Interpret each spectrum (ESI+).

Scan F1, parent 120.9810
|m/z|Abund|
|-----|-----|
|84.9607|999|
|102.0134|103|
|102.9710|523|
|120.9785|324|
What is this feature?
Likely inorganic or metal-containing ion. A better scan would help confirm this. (p = 0.75). Elutes at 0.8 min.

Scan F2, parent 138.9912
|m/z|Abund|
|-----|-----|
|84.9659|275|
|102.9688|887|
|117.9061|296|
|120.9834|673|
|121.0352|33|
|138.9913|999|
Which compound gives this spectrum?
Likely calcium adduct ion: CaCH7O5+. (p = 0.79). Elutes at 0.8 min.

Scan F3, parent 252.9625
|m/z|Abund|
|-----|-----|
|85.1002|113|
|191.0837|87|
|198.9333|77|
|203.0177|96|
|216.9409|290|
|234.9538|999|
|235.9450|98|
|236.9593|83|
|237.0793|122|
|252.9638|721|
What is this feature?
Likely inorganic or metal-containing ion. (p = 0.80). Elutes at 0.8 min.

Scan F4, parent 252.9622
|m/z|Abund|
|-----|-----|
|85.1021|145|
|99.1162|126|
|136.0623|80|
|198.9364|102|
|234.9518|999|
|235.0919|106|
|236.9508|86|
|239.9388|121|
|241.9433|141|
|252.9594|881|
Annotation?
Likely inorganic or metal-containing ion. A better scan would help confirm this. (p = 0.77). Elutes at 0.9 min.

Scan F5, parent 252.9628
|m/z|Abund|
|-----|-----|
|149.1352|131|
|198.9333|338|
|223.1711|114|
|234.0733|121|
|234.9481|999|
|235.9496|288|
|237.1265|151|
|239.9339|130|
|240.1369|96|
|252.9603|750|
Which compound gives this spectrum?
Likely inorganic or metal-containing ion. (p = 0.80). Elutes at 0.9 min.

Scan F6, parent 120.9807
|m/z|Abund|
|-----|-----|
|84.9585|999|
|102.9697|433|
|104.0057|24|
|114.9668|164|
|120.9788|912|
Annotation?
Likely inorganic or metal-containing ion. A better scan would help confirm this. (p = 0.78). Elutes at 0.9 min.

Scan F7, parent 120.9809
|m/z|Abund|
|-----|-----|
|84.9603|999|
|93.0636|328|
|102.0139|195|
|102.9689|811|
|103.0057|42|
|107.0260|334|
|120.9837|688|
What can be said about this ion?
Likely calcium adduct ion: CaCH5O4+. A better scan would help confirm this. (p = 0.77). Elutes at 1.0 min.

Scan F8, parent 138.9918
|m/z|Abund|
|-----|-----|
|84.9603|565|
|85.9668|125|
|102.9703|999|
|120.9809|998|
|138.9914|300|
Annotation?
Likely calcium adduct ion: CaCH7O5+. (p = 0.79). Elutes at 1.0 min.

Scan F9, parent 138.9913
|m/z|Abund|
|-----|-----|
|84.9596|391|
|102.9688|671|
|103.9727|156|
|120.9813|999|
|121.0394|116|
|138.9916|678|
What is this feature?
Likely inorganic or metal-containing ion. (p = 0.80). Elutes at 1.0 min.

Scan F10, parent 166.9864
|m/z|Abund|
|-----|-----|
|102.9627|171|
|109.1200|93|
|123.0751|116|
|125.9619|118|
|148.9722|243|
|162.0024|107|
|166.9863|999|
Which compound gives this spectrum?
Likely inorganic or metal-containing ion. A better scan would help confirm this. (p = 0.77). Elutes at 1.0 min.

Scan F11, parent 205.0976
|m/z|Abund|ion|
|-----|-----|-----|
|144.0825|64|C10H10N+ loss of CH3NO2|
|146.0604|107|C9H8NO+ loss of C2H5NO|
|159.0943|43||
|160.0659|24||
|186.1112|26||
|188.0703|999|C11H10NO2+ loss of NH3|
|188.1098|55||
|188.9740|27||
|189.0725|107||
|205.0997|135|C11H13N2O2+ (precursor)|
Identity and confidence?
[M+H]+ of C11H12N2O2, probably Tryptophan, NC(Cc1c[nH]c2ccccc12)C(=O)O. Likely class: Indoles and derivatives. A better scan would help confirm this. (p = 0.72). Elutes at 1.1 min.
Candidates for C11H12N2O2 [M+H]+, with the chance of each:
  Tryptophan, NC(Cc1c[nH]c2ccccc12)C(=O)O: 0.72
  other: 0.28

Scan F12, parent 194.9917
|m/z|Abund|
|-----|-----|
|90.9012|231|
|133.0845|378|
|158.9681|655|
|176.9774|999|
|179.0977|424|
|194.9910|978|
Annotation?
Likely inorganic or metal-containing ion. (p = 0.80). Elutes at 1.1 min.

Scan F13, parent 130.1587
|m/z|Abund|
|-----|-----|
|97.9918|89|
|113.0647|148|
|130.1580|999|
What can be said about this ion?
Ion formula C8H20N+; adduct and structure open. A better scan would help confirm this. Elutes at 1.1 min.

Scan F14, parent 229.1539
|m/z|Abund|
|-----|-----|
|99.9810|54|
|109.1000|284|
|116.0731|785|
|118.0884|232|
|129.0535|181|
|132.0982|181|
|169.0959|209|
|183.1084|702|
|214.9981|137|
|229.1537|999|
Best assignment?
Ion formula C11H21N2O3+; adduct and structure open. A better scan would help confirm this. Elutes at 1.2 min.

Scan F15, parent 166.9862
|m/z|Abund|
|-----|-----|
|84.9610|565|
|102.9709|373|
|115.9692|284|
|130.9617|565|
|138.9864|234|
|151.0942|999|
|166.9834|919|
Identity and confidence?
Likely inorganic or metal-containing ion. (p = 0.80). Elutes at 1.2 min.

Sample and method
Organism: Homo sapiens
Instrument: maXis
Preparation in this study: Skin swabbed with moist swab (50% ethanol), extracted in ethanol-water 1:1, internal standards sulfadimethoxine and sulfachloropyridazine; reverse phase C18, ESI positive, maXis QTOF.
Clinical group: healthy
Material: facial skin swab
Method: C18 reverse phase, ESI positive, maXis
Extract: ethanol-water 1:1
Dataset: Shiseido skin samples
Keywords: skin, beauty products
